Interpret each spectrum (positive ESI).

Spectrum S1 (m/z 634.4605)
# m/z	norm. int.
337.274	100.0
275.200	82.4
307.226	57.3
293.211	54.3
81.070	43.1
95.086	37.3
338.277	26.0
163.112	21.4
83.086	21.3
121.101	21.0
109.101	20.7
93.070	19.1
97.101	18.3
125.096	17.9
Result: Small ions: 125.096 C8H13O+, 121.101 C9H13+, 109.101 C8H13+, 97.101 C7H13+, 95.086 C7H11+, 93.070 C7H9+, 83.086 C6H11+, 81.070 C6H9+. Formula: undetermined. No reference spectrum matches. Retention 5.7 min.

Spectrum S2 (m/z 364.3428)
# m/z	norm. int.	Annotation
89.060	100.0
151.097	65.4	C6H15O4+
133.086	27.1
163.112	17.8
85.101	16.7	C6H13+
347.316	13.6	C20H43O4+
152.102	7.3
164.117	6.6
107.071	6.5
97.102	5.9	C7H13+
95.086	5.7	C7H11+
81.071	4.9	C6H9+
90.064	4.9
107.087	4.6	C8H11+
Result: [M+NH4]+ of C20H42O4; a weak lead is 2-[2-(2-tetradecoxyethoxy)ethoxy]ethanol, CCCCCCCCCCCCCCOCCOCCOCCO or something close to it. (p = 0.59). Retention 5.7 min.
Possible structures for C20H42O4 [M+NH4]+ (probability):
- 2-[2-(2-tetradecoxyethoxy)ethoxy]ethanol, CCCCCCCCCCCCCCOCCOCCOCCO (59%)
- none of these (41%)

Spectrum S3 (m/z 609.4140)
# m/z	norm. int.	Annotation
609.413	100.0	precursor
313.273	34.0	C19H37O3+
335.258	31.6
81.070	26.0	C6H9+
95.086	24.9	C7H11+
314.277	16.2
93.070	14.9	C7H9+
109.101	14.6	C8H13+
121.101	14.1	C9H13+
336.261	12.4
107.086	10.8	C8H11+
261.221	10.1	C18H29O+
135.117	9.7	C10H15+
79.054	9.2	C6H7+
Result: C31H62O9P+; most likely C31H61O9P as [M+H]+. No structure assigned. Class: Glycerophospholipids. A better scan would help confirm this. (p = 0.82). Retention 5.8 min.
Possible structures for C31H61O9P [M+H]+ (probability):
- CCCCCCCCCCCCCCCC(=O)OCC(COP(=O)(O)OC)OC(=O)CCCCCCCCCCO (in silico) (13%)
- none of these (87%)

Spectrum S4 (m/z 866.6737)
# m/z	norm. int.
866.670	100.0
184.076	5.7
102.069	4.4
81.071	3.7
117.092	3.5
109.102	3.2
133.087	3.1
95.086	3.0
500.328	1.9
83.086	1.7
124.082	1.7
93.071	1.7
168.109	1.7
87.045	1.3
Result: Small ions: 95.086 C7H11+, 93.071 C7H9+, 87.045 C4H7O2+, 83.086 C6H11+. Formula: undetermined. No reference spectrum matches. Retention 5.8 min.

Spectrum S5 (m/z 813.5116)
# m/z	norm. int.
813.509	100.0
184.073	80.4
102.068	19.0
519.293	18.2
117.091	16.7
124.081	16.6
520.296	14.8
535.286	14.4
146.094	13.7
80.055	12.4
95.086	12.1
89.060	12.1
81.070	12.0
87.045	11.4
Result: Small ions: 95.086 C7H11+, 89.060 C4H9O2+, 81.070 C6H9+. Often a marker: 89.060 (polyethylene glycol unit); isomers are possible. Formula: undetermined. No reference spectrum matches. Retention 5.8 min.

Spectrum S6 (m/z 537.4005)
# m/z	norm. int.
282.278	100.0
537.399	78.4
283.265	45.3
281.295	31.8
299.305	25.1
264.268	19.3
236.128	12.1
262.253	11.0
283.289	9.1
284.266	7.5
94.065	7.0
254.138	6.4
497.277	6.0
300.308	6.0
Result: Small ions: 94.065 C6H8N+. Formula: undetermined. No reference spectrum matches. Retention 5.8 min.

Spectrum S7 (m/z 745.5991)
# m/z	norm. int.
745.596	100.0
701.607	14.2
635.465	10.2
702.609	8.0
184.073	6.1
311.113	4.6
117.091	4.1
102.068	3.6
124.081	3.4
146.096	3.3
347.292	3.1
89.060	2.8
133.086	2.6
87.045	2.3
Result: Precursor loses CO2 to 701.607. Small ions: 146.096 C10H12N+, 133.086 C6H13O3+, 117.091 C6H13O2+, 89.060 C4H9O2+. Often a marker: 133.086 (polyethylene glycol unit), 89.060 (polyethylene glycol unit); isomers are possible. Formula: undetermined. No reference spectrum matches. Retention 5.8 min.

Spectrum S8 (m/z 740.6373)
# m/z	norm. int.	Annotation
599.504	100.0
95.086	86.8	C7H11+
81.070	75.9	C6H9+
109.101	61.1	C8H13+
600.508	54.7
263.237	46.1	C18H31O+
123.117	40.0	C9H15+
319.299	34.1	C22H39O+
97.101	33.8	C7H13+
83.086	31.9	C6H11+
333.279	30.5	C22H37O2+
121.101	24.8	C9H13+
337.316	24.6
245.227	23.6	C18H29+
Result: Best ion formula, uncertain: C44H86NO7+. (p = 0.63). Retention 5.8 min.

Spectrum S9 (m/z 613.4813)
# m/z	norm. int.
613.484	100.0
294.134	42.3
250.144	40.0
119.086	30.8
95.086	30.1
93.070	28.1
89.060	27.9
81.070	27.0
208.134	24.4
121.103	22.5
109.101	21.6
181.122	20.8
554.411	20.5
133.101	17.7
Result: Best ion formula, uncertain: C39H65O5+. Retention 5.8 min.

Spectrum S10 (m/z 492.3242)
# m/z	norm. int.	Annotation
363.172	100.0	C20H28O4P+
307.109	54.5	C16H20O4P+
419.235	42.1	C24H36O4P+
251.047	39.3	C12H12O4P+
364.176	25.4
475.297	15.9	C28H44O4P+
420.238	14.5
308.112	10.5
476.301	6.5
252.050	5.5
363.129	3.9
365.179	2.4
251.022	2.1
89.061	1.9
Result: [M+NH4]+ of C28H43O4P; best candidate, uncertain: bis(2,4-ditert-butylphenyl) hydrogen phosphate, CC(C)(C)c1ccc(OP(=O)(O)Oc2ccc(C(C)(C)C)cc2C(C)(C)C)c(C(C)(C)C)c1. Class: Organic phosphoric acids and derivatives. (p = 0.63). Retention 5.8 min.
Possible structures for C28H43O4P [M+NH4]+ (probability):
- bis(2,4-ditert-butylphenyl) hydrogen phosphate, CC(C)(C)c1ccc(OP(=O)(O)Oc2ccc(C(C)(C)C)cc2C(C)(C)C)c(C(C)(C)C)c1 (63%)
- bis(2,6-ditert-butylphenyl) hydrogen phosphate, CC(C)(C)c1cccc(C(C)(C)C)c1OP(=O)(O)Oc1c(C(C)(C)C)cccc1C(C)(C)C (4%)
- bis(3,5-ditert-butylphenyl) hydrogen phosphate, CC(C)(C)c1cc(OP(=O)(O)Oc2cc(C(C)(C)C)cc(C(C)(C)C)c2)cc(C(C)(C)C)c1 (3%)
- none of these (30%)

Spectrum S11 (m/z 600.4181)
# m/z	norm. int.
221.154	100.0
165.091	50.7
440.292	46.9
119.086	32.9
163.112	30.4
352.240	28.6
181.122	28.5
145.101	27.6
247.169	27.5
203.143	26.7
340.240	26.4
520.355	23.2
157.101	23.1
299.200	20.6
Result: Small ions: 157.101 C12H13+, 145.101 C11H13+, 119.086 C9H11+. Candidate ion formulas, none certain: C36H59NO4P+, score 0.20. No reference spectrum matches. Retention 5.8 min.

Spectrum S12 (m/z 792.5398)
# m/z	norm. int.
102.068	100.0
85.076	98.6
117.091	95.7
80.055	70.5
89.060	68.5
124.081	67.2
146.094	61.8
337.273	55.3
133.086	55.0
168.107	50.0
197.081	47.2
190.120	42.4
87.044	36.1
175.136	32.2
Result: Small ions: 117.091 C6H13O2+, 89.060 C4H9O2+, 87.044 C4H7O2+, 85.076 C4H9N2+. Often a marker: 89.060 (polyethylene glycol unit); isomers are possible. Formula: undetermined. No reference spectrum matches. Retention 5.8 min.

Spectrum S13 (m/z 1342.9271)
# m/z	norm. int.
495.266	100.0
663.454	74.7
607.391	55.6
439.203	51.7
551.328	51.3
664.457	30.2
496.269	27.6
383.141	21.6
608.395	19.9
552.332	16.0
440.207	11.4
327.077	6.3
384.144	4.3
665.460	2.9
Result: Best ion formula, uncertain: C84H130NO8P2+. Another ion of the same compound would help confirm this. Much of the strong signal is not assigned to this ion. Retention 5.9 min.

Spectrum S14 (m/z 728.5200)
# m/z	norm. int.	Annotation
599.504	100.0	C39H67O4+
686.439	99.6
687.442	61.0
600.507	54.3
81.070	35.7	C6H9+
95.086	33.9	C7H11+
306.168	18.3
324.180	15.7	C17H26NO5+
688.446	14.9
109.101	14.9	C8H13+
93.070	14.6	C7H9+
169.029	11.9
117.091	11.5	C6H13O2+
121.103	10.8
Result: Best ion formula, uncertain: C40H75NO8P+. (p = 0.90). Retention 5.9 min.
Possible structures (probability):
- CCCCCC=CCC=CCCCCCCCC(=O)OCC(COP(=O)(O)OC)OC(=O)CCCCCCCC=CCC=CCCCCC as [M+NH4]+ (30%)
- PE-NMe(16:1(9Z)/18:2(9Z,12Z)), CCCCCC=CCC=CCCCCCCCC(=O)OC(COC(=O)CCCCCCCC=CCCCCCC)COP(=O)(O)OCCNC as [M+H]+ (4%)
- PE-NMe(18:2(9Z,12Z)/16:1(9Z)), CCCCCC=CCC=CCCCCCCCC(=O)OCC(COP(=O)(O)OCCNC)OC(=O)CCCCCCCC=CCCCCCC as [M+H]+ (4%)
- none of these (62%)

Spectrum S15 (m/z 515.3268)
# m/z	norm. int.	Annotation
403.204	100.0	C23H32O4P+
363.172	82.5	C20H28O4P+
347.141	56.5	C19H24O4P+
307.109	50.9	C16H20O4P+
459.267	44.8	C27H40O4P+
251.047	44.5	C12H12O4P+
291.078	42.4	C15H16O4P+
404.206	29.8
419.235	27.6	C24H36O4P+
364.176	17.7
348.146	17.2
460.278	14.8
197.039	12.2
420.242	5.1
Result: C31H48O4P+; most likely C31H47O4P as [M+H]+. No structure assigned. (p = 0.80). Retention 5.9 min.
Possible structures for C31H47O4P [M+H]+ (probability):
- C=C(C)OP(=O)(Oc1ccc(C(C)(C)C)cc1C(C)(C)C)Oc1ccc(C(C)(C)C)cc1C(C)(C)C (in silico) (15%)
- CC=COP(=O)(Oc1ccc(C(C)(C)C)cc1C(C)(C)C)Oc1ccc(C(C)(C)C)cc1C(C)(C)C (in silico) (3%)
- none of these (82%)

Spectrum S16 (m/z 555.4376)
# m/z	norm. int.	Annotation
254.139	100.0	C13H20NO4+
236.128	34.4	C13H18NO3+
190.123	18.5	C12H16NO+
255.142	17.3
208.133	16.7	C12H18NO2+
163.112	9.7	C11H15O+
218.118	6.7	C13H16NO2+
237.132	5.8
162.128	4.4	C11H16N+
107.049	4.2	C7H7O+
181.123	3.7
180.138	3.2
124.112	2.8
191.126	2.8
Result: Best ion formula, uncertain: C31H59N2O6+. (p = 0.57). Retention 5.9 min.

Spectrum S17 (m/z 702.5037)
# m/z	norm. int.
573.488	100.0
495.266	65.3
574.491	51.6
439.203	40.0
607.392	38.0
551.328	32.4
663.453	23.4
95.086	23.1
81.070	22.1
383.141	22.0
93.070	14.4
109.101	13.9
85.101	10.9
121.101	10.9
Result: C38H73NO8P+; most likely C38H69O8P as [M+NH4]+. No structure assigned. Retention 5.9 min.

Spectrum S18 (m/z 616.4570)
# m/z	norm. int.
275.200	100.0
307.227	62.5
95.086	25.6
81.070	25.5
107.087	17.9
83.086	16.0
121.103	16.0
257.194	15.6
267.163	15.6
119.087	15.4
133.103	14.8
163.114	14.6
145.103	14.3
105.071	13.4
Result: Small ions: 95.086 C7H11+, 83.086 C6H11+, 81.070 C6H9+. Formula: undetermined. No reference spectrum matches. Retention 5.9 min.

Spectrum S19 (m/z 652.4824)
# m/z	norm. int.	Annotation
337.273	100.0	C21H37O3+
585.414	82.8	C36H57O6+
137.060	82.2	C8H9O2+
102.068	68.4
267.159	65.9	C15H23O4+
117.091	65.3	C6H13O2+
89.060	54.9
80.055	52.3
249.149	51.4	C15H21O3+
124.081	47.9
146.094	45.9
168.107	36.8
586.420	36.7
95.086	35.7	C7H11+
Result: Best ion formula, uncertain: C37H66NO8+. A better scan would help confirm this. (p = 0.76). Retention 5.9 min.

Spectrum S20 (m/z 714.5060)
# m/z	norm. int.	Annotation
599.503	100.0
600.507	49.8
81.070	43.8	C6H9+
95.086	43.2	C7H11+
119.087	22.0
109.101	21.1	C8H13+
598.502	16.2
133.103	15.8
263.241	15.6
117.092	15.2
93.071	15.1
121.103	13.7
107.087	13.5
83.087	13.5
Result: Best ion formula, uncertain: C39H73NO8P+. (p = 0.83). Retention 5.9 min.

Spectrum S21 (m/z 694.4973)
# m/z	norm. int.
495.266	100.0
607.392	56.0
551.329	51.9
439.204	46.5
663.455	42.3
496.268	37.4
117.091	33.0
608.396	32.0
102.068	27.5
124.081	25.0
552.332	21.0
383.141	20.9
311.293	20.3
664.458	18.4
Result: Precursor loses CH5N to 663.455. Formula: undetermined. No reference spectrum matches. Retention 6.0 min.

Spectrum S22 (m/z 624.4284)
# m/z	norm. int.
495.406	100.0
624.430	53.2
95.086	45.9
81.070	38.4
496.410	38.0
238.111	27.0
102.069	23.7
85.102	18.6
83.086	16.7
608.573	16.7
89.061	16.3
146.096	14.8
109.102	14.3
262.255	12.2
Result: Small ions: 146.096 C10H12N+, 109.102 C8H13+, 95.086 C7H11+, 85.102 C6H13+, 83.086 C6H11+, 81.070 C6H9+. Formula: undetermined. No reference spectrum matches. Retention 6.0 min.

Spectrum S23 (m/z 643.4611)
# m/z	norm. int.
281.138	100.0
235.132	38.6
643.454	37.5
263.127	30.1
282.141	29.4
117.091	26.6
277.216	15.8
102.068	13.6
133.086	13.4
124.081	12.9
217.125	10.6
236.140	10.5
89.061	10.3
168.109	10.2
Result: Small ions: 117.091 C6H13O2+, 89.061 C4H9O2+. Formula: undetermined. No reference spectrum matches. Retention 6.0 min.

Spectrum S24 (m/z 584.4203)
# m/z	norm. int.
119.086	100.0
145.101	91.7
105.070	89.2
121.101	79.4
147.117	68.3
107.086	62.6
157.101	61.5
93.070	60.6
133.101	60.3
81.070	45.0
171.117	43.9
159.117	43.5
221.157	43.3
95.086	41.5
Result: Small ions: 171.117 C13H15+, 159.117 C12H15+, 157.101 C12H13+, 147.117 C11H15+, 145.101 C11H13+, 133.101 C10H13+, 121.101 C9H13+, 119.086 C9H11+, 107.086 C8H11+, 105.070 C8H9+, 95.086 C7H11+, 93.070 C7H9+, 81.070 C6H9+. Formula: undetermined. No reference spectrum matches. Retention 6.0 min.

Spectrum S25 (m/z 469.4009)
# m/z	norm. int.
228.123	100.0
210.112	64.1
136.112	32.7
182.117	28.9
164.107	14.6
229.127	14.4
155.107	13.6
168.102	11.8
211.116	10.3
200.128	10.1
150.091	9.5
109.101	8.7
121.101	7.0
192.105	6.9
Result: Candidate ion formulas, none certain: C27H53N2O4+, score 0.61. The first would be C27H52N2O4 as [M+H]+. Under C27H53N2O4+: assigned ions: 228.123 C11H18NO4+, 210.112 C11H16NO3+, 200.128 C10H18NO3+, 182.117 C10H16NO2+, 168.102 C9H14NO2+, 164.107 C10H14NO+, 155.107 C9H15O2+, 150.091 C9H12NO+, 136.112 C9H14N+, 121.101 C9H13+, 109.101 C8H13+. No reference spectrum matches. Retention 6.0 min.

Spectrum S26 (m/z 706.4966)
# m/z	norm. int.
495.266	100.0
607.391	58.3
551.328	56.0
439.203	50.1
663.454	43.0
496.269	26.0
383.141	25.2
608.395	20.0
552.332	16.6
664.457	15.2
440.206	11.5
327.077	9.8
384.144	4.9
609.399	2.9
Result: Candidate ion formulas, none certain: C37H74NO7P2+, score 0.08. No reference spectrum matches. Retention 6.0 min.

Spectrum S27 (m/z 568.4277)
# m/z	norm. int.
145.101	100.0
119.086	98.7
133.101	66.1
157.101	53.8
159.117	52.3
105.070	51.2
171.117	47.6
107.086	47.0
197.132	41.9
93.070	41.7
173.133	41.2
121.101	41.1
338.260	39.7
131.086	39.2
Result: Small ions: 173.133 C13H17+, 171.117 C13H15+, 159.117 C12H15+, 157.101 C12H13+, 145.101 C11H13+, 133.101 C10H13+, 131.086 C10H11+, 121.101 C9H13+, 119.086 C9H11+, 107.086 C8H11+, 105.070 C8H9+, 93.070 C7H9+. Candidate ion formulas, none certain: C36H59NO2P+, score 0.13. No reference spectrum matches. Retention 6.0 min.

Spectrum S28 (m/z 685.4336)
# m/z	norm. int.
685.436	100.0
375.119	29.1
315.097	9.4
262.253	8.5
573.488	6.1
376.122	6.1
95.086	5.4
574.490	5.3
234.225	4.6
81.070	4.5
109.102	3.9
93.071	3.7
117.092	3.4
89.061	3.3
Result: Small ions: 95.086 C7H11+, 89.061 C4H9O2+, 81.070 C6H9+. Formula: undetermined. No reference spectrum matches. Retention 6.0 min.

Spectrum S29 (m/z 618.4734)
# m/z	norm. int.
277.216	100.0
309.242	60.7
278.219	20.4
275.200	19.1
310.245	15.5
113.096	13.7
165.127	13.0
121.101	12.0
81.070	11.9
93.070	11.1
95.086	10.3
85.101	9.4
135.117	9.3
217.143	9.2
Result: Small ions: 135.117 C10H15+, 121.101 C9H13+, 95.086 C7H11+, 93.070 C7H9+, 85.101 C6H13+, 81.070 C6H9+. Formula: undetermined. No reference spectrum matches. Retention 6.0 min.

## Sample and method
Source: Zea mays with Bacillus subtilis
Acquired on: Q-Exactive
Preparation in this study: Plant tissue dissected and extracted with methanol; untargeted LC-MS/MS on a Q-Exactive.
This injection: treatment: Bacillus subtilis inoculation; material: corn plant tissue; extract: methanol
Data set: Corn-Bacillus Interaction V
